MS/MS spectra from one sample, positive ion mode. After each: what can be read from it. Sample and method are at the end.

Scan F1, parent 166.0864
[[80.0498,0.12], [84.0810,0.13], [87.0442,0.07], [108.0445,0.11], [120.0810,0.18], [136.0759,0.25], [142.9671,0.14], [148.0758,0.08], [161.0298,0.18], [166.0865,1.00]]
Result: Ion formula probably C9H12NO2+. Estimated probability 0.71. Retention time: 0.8 min.
Peak assignments: 80.0498: C5H6N+ | 84.0810: C5H10N+ | 87.0442: C4H7O2+ | 108.0445: C6H6NO+ | 120.0810: C8H10N+ | 136.0759: C8H10NO+ | 148.0758: C9H10NO+ | 166.0865: precursor

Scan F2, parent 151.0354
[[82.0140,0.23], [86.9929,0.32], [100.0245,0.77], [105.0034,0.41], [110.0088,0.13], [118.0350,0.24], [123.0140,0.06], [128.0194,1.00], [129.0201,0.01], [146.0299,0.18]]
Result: Reads as magnesium adduct ion (MgC5H7N2O2+). Estimated probability 0.79. Retention time: 0.8 min.

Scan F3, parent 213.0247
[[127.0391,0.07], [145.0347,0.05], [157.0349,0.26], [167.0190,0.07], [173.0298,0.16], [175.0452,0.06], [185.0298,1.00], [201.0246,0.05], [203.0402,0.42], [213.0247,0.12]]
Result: Precursor loses CO to 185.0298. No confident formula. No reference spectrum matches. Retention time: 0.8 min.

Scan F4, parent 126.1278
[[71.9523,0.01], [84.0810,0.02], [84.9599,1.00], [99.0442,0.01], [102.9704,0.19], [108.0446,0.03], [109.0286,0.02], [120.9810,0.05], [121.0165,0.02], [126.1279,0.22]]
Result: Ion formula probably C8H16N+. This spectrum alone may not be enough to confirm it. Some main peaks are unassigned, so the spectrum may be mixed. Retention time: 0.9 min.

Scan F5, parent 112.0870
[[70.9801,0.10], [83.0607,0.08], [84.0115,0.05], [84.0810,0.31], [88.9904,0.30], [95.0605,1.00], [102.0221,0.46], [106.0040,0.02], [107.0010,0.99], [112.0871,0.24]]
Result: Tentatively Histamine, NCCc1c[nH]cn1 (C5H9N3, [M+H]+). Retention time: 0.9 min.

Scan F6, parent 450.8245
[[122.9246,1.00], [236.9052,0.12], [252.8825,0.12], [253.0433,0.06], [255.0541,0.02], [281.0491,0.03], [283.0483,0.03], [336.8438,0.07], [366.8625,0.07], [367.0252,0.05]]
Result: Reads as inorganic or metal-containing ion. Estimated probability 0.80. Retention time: 0.9 min.

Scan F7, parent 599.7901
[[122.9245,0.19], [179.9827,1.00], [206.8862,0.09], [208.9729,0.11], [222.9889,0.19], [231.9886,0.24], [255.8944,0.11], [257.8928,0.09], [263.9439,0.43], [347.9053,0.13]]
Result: Reads as inorganic or metal-containing ion. Estimated probability 0.80. Retention time: 1.1 min.

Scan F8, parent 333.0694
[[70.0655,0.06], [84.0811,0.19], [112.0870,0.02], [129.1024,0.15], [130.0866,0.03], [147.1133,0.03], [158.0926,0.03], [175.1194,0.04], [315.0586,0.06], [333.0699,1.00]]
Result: Precursor loses H2O to 315.0586. Fragments with one fitting formula: 158.0926 C6H12N3O2+, 147.1133 C6H15N2O2+, 130.0866 C6H12NO2+, 129.1024 C6H13N2O+, 112.0870 C5H10N3+, 84.0811 C5H10N+, 70.0655 C4H8N+. Ranked ion formulas (unconfirmed): C11H17N4O4S2+ 0.18. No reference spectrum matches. Retention time: 1.1 min.

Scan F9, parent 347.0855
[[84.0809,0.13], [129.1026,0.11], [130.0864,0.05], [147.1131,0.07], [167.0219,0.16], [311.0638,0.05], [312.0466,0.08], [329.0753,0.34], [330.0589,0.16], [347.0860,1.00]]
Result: [M+K]+ of C11H20N2O8; a weak lead is NC(=O)CCC(NCC(=O)C(O)C(O)C(O)CO)C(=O)O or something close to it. Another ion of the same compound would help confirm this. Estimated probability 0.51. Retention time: 1.1 min.
Peak assignments: 84.0809: C5H10N+ | 129.1026: C6H13N2O+ | 130.0864: C6H12NO2+ | 147.1131: C6H15N2O2+ | 167.0219: C5H8KN2O2+ | 311.0638: C11H16KN2O6+ | 329.0753: C11H18KN2O7+ | 330.0589: C11H17KNO8+ | 347.0860: precursor

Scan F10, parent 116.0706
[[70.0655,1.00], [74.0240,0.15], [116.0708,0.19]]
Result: The ion is C5H10NO2+. May be an in-source fragment. Estimated probability 1.00. Retention time: 1.2 min.
Peak assignments: 70.0655: C4H8N+ | 74.0240: C2H4NO2+ | 116.0708: precursor

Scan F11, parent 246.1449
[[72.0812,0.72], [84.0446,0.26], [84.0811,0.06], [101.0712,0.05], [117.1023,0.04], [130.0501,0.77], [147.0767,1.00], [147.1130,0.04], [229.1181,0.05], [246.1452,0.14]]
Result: [M+H]+ of C10H19N3O4; a weak lead is H-Val-Gln-OH, CC(C)C(N)C(=O)NC(CCC(N)=O)C(=O)O or something close to it. Estimated probability 0.65. Retention time: 1.2 min.
Structure candidates for C10H19N3O4 [M+H]+, most likely first: H-Val-Gln-OH, CC(C)C(N)C(=O)NC(CCC(N)=O)C(=O)O: 0.65 | other: 0.35
Peak assignments: 72.0812: C4H10N+ | 84.0446: C4H6NO+ | 84.0811: C5H10N+ | 101.0712: C4H9N2O+ | 117.1023: C5H13N2O+ | 130.0501: C5H8NO3+ | 147.0767: C5H11N2O3+ | 229.1181: C10H17N2O4+ | 246.1452: precursor

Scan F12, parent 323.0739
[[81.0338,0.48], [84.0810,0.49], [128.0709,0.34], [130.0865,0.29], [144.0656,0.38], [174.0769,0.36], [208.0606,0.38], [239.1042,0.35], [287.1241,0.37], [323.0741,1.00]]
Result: Fragments with one fitting formula: 144.0656 C6H10NO3+, 130.0865 C6H12NO2+, 128.0709 C6H10NO2+, 84.0810 C5H10N+, 81.0338 C5H5O+. Ranked ion formulas (unconfirmed): C11H19N2O5S2+ 0.08. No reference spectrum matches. Retention time: 1.2 min.

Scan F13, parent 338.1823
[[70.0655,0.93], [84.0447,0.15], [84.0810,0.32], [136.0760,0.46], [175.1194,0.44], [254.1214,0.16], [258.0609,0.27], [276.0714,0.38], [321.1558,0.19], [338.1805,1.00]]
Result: Precursor loses NH3 to 321.1558. Fragments with one fitting formula: 136.0760 C8H10NO+, 84.0810 C5H10N+, 84.0447 C4H6NO+, 70.0655 C4H8N+. No confident formula. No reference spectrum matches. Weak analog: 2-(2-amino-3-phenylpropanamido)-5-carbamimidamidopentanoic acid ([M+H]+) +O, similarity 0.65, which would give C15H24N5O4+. Retention time: 1.2 min.

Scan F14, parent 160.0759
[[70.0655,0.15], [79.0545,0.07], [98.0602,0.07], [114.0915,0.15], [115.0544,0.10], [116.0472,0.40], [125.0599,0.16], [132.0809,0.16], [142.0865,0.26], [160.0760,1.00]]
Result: The ion is C10H10NO+. Retention time: 1.3 min.

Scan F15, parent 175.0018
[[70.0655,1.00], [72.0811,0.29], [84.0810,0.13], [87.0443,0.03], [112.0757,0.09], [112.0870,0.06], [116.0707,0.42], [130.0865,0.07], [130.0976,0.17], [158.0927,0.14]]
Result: No confident formula. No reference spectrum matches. Retention time: 1.3 min.

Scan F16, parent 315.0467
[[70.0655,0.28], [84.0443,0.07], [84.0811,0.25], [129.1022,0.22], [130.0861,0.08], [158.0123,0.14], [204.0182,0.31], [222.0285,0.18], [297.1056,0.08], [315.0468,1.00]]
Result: Fragments with one fitting formula: 84.0811 C5H10N+, 84.0443 C4H6NO+, 70.0655 C4H8N+. No confident formula. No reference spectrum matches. Retention time: 1.4 min.

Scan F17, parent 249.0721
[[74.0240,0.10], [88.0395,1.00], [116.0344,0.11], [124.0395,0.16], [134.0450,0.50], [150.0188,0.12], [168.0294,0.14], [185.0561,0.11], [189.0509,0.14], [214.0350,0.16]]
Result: [M+H]+ of C8H12N2O7; a weak lead is Aspartyl-Aspartate, NC(CC(=O)O)C(=O)NC(CC(=O)O)C(=O)O or something close to it. Estimated probability 0.59. Retention time: 1.5 min.
Structure candidates for C8H12N2O7 [M+H]+, most likely first: Aspartyl-Aspartate, NC(CC(=O)O)C(=O)NC(CC(=O)O)C(=O)O: 0.59 | other: 0.41
Peak assignments: 74.0240: C2H4NO2+ | 88.0395: C3H6NO2+ | 116.0344: C4H6NO3+ | 124.0395: C6H6NO2+ | 134.0450: C4H8NO4+ | 150.0188: C7H4NO3+ | 168.0294: C7H6NO4+ | 185.0561: C7H9N2O4+ | 189.0509: C6H9N2O5+ | 214.0350: C8H8NO6+

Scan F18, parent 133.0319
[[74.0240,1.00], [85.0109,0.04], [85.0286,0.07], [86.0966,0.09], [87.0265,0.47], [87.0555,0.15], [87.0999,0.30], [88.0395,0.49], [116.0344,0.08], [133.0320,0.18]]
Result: The ion is C5H9O2S+. This scan alone may not settle the call. Some main peaks are unassigned, so the spectrum may be mixed. Retention time: 1.5 min.

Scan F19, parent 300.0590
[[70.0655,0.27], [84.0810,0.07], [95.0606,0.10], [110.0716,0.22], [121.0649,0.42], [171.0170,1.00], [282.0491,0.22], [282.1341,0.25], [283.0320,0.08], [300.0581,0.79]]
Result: Precursor loses H2O to 282.0491, C5H7NO3 to 171.0170. Fragments with one fitting formula: 121.0649 C8H9O+, 110.0716 C5H8N3+, 95.0606 C5H7N2+, 84.0810 C5H10N+, 70.0655 C4H8N+. Ranked ion formulas (unconfirmed): C12H11N3NaO5+ 0.18; C9H15KN3O6+ 0.12. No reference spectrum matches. Retention time: 1.5 min.

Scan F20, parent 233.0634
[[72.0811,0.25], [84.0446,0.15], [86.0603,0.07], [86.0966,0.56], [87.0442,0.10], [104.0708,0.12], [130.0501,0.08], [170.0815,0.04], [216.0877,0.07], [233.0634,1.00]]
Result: Fragments with one fitting formula: 130.0501 C5H8NO3+, 87.0442 C4H7O2+, 86.0603 C4H8NO+, 84.0446 C4H6NO+. No confident formula. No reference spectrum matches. Retention time: 1.5 min.

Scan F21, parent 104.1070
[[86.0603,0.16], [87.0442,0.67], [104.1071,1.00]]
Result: Ion formula probably C5H14NO+. May be an in-source fragment. Retention time: 1.5 min.

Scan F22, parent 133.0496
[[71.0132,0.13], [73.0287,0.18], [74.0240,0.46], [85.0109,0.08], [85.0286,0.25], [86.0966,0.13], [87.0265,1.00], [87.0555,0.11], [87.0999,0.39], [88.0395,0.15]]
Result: Precursor loses C2H4O2 to 73.0287. Fragments with one fitting formula: 88.0395 C3H6NO2+, 87.0555 C3H7N2O+, 85.0286 C4H5O2+, 74.0240 C2H4NO2+, 73.0287 C3H5O2+, 71.0132 C3H3O2+. No confident formula. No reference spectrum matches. Retention time: 1.6 min.

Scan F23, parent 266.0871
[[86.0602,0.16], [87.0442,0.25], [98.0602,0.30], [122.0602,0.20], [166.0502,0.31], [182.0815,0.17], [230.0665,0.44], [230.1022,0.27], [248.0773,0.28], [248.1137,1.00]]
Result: C9H16NO8+; most likely C9H15NO8 as [M+H]+. No structure assigned. Estimated probability 0.93. Retention time: 1.6 min.
Structure candidates for C9H15NO8 [M+H]+, most likely first: O=C(O)CC(NCC(=O)C(O)C(O)CO)C(=O)O (in silico): 0.12 | other: 0.88
Peak assignments: 86.0602: C4H8NO+ | 87.0442: C4H7O2+ | 98.0602: C5H8NO+ | 122.0602: C7H8NO+ | 166.0502: C8H8NO3+ | 230.0665: C9H12NO6+ | 248.0773: C9H14NO7+

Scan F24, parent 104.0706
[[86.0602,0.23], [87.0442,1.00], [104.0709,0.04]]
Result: Likely gamma-Aminobutyric acid, NCCCC(=O)O (C4H9NO2, [M+H]+). Estimated probability 0.73. Retention time: 1.6 min.
Structure candidates for C4H9NO2 [M+H]+, most likely first: gamma-Aminobutyric acid, NCCCC(=O)O: 0.73 | other: 0.27
Peak assignments: 86.0602: C4H8NO+ | 87.0442: C4H7O2+ | 104.0709: precursor

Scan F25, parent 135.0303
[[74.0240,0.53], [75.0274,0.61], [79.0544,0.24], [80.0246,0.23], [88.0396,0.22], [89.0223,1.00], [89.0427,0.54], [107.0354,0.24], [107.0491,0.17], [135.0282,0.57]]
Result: Precursor loses CO to 107.0354. Fragments with one fitting formula: 107.0354 C4H3N4+, 80.0246 C3H2N3+, 74.0240 C2H4NO2+. No confident formula. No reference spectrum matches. Retention time: 1.6 min.

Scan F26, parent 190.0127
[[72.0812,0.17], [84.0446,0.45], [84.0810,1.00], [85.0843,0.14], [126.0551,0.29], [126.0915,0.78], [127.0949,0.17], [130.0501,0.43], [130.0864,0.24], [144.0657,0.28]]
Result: No confident formula. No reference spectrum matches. Retention time: 1.6 min.

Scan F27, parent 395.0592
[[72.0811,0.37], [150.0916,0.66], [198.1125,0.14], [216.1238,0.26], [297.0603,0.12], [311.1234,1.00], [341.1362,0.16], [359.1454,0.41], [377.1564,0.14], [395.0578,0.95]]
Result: The ion is C15H16NaO11+. This scan alone may not settle the call. Some main peaks are unassigned, so the spectrum may be mixed. Retention time: 1.6 min.

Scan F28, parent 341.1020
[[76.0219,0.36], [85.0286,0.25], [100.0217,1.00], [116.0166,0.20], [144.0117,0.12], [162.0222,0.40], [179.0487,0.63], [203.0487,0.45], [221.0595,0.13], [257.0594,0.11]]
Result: C11H21N2O8S+; most likely C11H20N2O8S as [M+H]+. No structure assigned. Class: Carboxylic acids and derivatives. Estimated probability 0.78. Retention time: 1.7 min.
Peak assignments: 76.0219: C2H6NS+ | 85.0286: C4H5O2+ | 100.0217: C4H6NS+ | 116.0166: C4H6NOS+ | 144.0117: C5H6NO2S+ | 162.0222: C5H8NO3S+ | 179.0487: C5H11N2O3S+ | 203.0487: C7H11N2O3S+ | 221.0595: C7H13N2O4S+ | 257.0594: C10H13N2O4S+

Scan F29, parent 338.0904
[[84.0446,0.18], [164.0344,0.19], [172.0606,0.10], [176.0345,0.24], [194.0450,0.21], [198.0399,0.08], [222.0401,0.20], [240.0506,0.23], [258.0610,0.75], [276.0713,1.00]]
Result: Ranked ion formulas (unconfirmed): C12H20NO8S+ 0.89. If C12H20NO8S+: fragments: 276.0713 C10H14NO8+, 258.0610 C10H12NO7+, 240.0506 C10H10NO6+, 222.0401 C10H8NO5+, 198.0399 C8H8NO5+, 194.0450 C9H8NO4+, 176.0345 C9H6NO3+, 172.0606 C7H10NO4+, 164.0344 C8H6NO3+, 84.0446 C4H6NO+. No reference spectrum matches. Retention time: 1.7 min.

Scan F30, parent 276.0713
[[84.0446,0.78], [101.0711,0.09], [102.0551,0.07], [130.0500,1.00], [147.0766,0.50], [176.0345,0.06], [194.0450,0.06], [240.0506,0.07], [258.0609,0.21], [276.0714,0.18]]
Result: C10H14NO8+; most likely C10H13NO8 as [M+H]+. No structure assigned. Estimated probability 0.82. Retention time: 1.7 min.
Structure candidates for C10H13NO8 [M+H]+, most likely first: O=C(O)CCC(=O)C(=O)NC(CCC(=O)O)C(=O)O (in silico): 0.08 | O=C(O)CCC(NC(=O)CCC(=O)C(=O)O)C(=O)O (in silico): 0.08 | other: 0.84
Peak assignments: 84.0446: C4H6NO+ | 102.0551: C4H8NO2+ | 130.0500: C5H8NO3+ | 176.0345: C9H6NO3+ | 194.0450: C9H8NO4+ | 240.0506: C10H10NO6+ | 258.0609: C10H12NO7+ | 276.0714: precursor

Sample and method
Source: Solanum lycopersicum
Acquired on: Q Exactive
Method: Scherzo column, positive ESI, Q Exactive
Material: Mesocarp
Extract: methanol-water (1:1)
Study: Tomato Endophyte Positive Mode
Keywords: Tomato, Endophyte
Repository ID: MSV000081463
